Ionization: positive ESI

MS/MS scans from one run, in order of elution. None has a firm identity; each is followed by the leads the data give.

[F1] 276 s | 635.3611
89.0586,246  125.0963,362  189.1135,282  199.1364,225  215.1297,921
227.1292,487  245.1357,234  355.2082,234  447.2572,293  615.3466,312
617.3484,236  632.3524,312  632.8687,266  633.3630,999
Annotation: Neutral losses: H2O to 617.3484. Low-mass fragments fit 125.0963 C8H13O+.

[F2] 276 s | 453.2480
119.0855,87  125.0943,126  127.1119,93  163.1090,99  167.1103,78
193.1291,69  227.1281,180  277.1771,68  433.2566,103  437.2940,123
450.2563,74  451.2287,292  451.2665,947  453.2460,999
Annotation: Best ion formula, uncertain: C24H37O8+. This ion alone may not settle the call.

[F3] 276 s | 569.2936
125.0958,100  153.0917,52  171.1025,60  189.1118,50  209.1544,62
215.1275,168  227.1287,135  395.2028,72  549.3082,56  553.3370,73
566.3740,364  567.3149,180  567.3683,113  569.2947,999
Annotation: Low-mass fragments fit 125.0958 C8H13O+.

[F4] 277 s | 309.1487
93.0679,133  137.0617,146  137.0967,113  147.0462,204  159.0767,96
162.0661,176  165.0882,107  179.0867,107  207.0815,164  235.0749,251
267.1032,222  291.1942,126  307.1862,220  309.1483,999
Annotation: Best ion formula, uncertain: C20H21O3+. This scan alone may not settle the call.

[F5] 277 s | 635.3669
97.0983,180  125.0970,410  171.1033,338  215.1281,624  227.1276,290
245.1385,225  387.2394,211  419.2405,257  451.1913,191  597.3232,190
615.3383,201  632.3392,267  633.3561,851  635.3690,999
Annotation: Not annotated.

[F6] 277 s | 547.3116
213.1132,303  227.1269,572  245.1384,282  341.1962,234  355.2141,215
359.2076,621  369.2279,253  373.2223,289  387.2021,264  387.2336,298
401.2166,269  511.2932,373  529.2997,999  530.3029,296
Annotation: Best ion formula, uncertain: C27H47O11+.
Peaks:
- 227.1269 C12H19O4+
- 245.1384 C12H21O5+
- 341.1962 C18H29O6+
- 369.2279 C20H33O6+ (loss of C7H14O5)
- 373.2223 C19H33O7+ (loss of C8H14O4)
- 387.2021 C19H31O8+ (loss of C8H16O3)
- 401.2166 C20H33O8+ (loss of C7H14O3)
- 529.2997 C27H45O10+ (loss of H2O)

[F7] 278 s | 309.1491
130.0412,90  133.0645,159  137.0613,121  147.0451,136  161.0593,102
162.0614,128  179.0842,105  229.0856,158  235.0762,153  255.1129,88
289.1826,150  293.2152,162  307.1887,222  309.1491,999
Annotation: Composition C20H21O3+; not identified further. This scan alone may not settle the call.

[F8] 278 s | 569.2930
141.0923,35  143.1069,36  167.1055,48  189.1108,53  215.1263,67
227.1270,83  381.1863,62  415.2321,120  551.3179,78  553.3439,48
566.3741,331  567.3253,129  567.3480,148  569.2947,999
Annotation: Low-mass fragments fit 143.1069 C8H15O2+.

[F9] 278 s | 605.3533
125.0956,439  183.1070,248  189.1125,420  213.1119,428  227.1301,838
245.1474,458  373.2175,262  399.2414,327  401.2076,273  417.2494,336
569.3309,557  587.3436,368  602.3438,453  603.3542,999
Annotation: Composition C30H53O12+; not identified further. This scan alone may not settle the call.

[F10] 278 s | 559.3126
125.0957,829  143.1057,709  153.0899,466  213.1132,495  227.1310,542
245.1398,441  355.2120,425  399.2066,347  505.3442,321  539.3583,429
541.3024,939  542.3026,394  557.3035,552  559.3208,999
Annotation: Neutral losses: H2O to 541.3024. Low-mass fragments fit 125.0957 C8H13O+. Formula candidates: C29H43N4O7+ (64% of fragment height).

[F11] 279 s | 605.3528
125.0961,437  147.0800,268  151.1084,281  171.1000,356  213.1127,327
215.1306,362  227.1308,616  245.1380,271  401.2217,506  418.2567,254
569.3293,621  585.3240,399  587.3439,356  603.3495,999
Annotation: Composition C30H53O12+; not identified further. This scan alone may not settle the call.

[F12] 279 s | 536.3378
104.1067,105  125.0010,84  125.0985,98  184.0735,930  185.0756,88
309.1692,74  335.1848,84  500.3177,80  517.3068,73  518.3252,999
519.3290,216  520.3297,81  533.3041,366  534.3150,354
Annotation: Neutral losses: H2O to 518.3252. Low-mass fragments fit 104.1067 C5H14NO+.

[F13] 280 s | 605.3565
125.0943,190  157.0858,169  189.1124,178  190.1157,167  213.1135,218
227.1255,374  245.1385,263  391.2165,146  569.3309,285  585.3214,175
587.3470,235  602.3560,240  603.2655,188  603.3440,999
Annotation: Neutral losses: H2O to 587.3470. Low-mass fragments fit 157.0858 C8H13O3+.

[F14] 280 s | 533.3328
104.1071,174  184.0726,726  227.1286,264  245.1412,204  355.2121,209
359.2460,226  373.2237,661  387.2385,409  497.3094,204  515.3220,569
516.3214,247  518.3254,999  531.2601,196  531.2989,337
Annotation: Neutral losses: H2O to 515.3220, 2 H2O to 497.3094. Low-mass fragments fit 104.1071 C5H14NO+. Possible markers: 104.1071 (choline). Formula candidates: C26H50N2O7P+ (82% of fragment height).

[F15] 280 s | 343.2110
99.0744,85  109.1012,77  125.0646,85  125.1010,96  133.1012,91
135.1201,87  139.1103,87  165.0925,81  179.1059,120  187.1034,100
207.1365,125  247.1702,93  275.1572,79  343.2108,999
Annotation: Best ion formula, uncertain: C18H31O6+.

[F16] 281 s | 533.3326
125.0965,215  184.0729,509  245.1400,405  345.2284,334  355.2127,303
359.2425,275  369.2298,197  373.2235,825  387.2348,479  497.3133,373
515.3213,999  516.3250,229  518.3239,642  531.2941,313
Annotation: Neutral losses: H2O to 515.3213. Low-mass fragments fit 125.0965 C8H13O+. Formula candidates: C28H45N4O6+ (87% of fragment height).

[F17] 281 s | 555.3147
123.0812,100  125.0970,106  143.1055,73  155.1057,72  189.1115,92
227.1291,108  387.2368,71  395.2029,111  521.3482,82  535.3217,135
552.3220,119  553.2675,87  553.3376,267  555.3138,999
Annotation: Best ion formula, uncertain: C27H48NaO10+. This ion alone may not settle the call.

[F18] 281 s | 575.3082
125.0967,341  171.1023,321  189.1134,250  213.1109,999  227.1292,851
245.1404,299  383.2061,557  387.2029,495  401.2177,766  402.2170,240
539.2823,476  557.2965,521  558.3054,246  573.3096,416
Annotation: Neutral losses: H2O to 557.2965. Formula candidates: C29H43N4O8+ (72% of fragment height).

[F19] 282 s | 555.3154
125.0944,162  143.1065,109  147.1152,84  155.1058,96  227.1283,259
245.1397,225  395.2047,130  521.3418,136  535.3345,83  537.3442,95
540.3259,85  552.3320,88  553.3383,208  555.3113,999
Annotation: Best ion formula, uncertain: C27H48NaO10+. This ion alone may not settle the call.

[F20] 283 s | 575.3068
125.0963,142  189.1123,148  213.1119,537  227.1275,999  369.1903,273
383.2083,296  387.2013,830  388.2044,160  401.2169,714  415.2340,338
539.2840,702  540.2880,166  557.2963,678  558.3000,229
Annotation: Best ion formula, uncertain: C28H47O12+.
Peaks:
- 125.0963 C8H13O+
- 189.1123 C9H17O4+
- 213.1119 C11H17O4+
- 227.1275 C12H19O4+
- 369.1903 C19H29O7+
- 387.2013 C19H31O8+ (loss of C9H16O4)
- 401.2169 C20H33O8+ (loss of C8H14O4)
- 539.2840 C28H43O10+ (loss of 2 H2O)
- 557.2963 C28H45O11+ (loss of H2O)

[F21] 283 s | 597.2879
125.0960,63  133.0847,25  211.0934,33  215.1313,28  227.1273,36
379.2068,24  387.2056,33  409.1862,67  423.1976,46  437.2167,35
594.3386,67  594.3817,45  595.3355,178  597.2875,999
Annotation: Best ion formula, uncertain: C28H46NaO12+.

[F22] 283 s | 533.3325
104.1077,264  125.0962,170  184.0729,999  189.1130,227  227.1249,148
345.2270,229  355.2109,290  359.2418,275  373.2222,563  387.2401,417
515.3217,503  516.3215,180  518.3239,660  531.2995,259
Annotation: Neutral losses: H2O to 515.3217. Low-mass fragments fit 125.0962 C8H13O+. Formula candidates: C28H45N4O6+ (68% of fragment height).

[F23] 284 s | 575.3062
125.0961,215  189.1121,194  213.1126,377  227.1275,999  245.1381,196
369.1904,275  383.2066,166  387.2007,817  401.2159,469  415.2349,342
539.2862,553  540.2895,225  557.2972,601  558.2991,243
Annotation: Best ion formula, uncertain: C28H47O12+.
Peaks:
- 125.0961 C8H13O+
- 189.1121 C9H17O4+
- 213.1126 C11H17O4+
- 227.1275 C12H19O4+
- 245.1381 C12H21O5+
- 369.1904 C19H29O7+
- 383.2066 C20H31O7+ (loss of C8H16O5)
- 387.2007 C19H31O8+ (loss of C9H16O4)
- 401.2159 C20H33O8+ (loss of C8H14O4)
- 539.2862 C28H43O10+ (loss of 2 H2O)
- 557.2972 C28H45O11+ (loss of H2O)

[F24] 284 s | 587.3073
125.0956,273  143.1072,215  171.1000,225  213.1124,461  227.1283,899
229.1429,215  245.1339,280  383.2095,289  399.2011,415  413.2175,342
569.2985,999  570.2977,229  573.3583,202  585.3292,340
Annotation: Formula candidates: C30H43N4O8+ (65% of fragment height).

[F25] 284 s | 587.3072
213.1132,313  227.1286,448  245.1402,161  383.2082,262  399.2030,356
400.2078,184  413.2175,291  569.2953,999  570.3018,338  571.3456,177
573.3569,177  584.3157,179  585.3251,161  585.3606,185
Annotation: Best ion formula, uncertain: C30H43N4O8+.
Peaks:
- 213.1132 C12H13N4+
- 227.1286 C13H15N4+
- 383.2082 C21H27N4O3+
- 399.2030 C21H27N4O4+ (loss of C9H16O4)
- 400.2078 C18H30N3O7+ (loss of C12H13NO)
- 569.2953 C30H41N4O7+ (loss of H2O)
- 570.3018 C30H42N4O7+•

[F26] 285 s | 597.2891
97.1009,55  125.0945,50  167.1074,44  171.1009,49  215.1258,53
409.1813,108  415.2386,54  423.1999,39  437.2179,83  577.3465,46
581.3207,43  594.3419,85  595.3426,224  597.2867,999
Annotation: Best ion formula, uncertain: C28H46NaO12+. This scan alone may not settle the call.

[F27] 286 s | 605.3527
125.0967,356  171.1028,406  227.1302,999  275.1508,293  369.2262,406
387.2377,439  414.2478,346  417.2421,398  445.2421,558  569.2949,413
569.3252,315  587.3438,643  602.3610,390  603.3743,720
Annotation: Ion C30H53O12+, likely [M+H]+ of C30H52O12; structure open.

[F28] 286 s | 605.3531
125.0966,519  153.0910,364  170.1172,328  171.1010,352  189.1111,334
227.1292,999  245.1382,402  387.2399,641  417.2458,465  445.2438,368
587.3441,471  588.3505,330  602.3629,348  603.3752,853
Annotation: Ion C30H53O12+, likely [M+H]+ of C30H52O12; structure open.

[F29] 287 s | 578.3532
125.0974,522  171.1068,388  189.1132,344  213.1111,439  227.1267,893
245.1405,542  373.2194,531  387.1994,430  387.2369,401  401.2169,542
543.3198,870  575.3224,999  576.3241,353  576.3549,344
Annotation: Composition C28H52NO11+; not identified further. This scan alone may not settle the call.
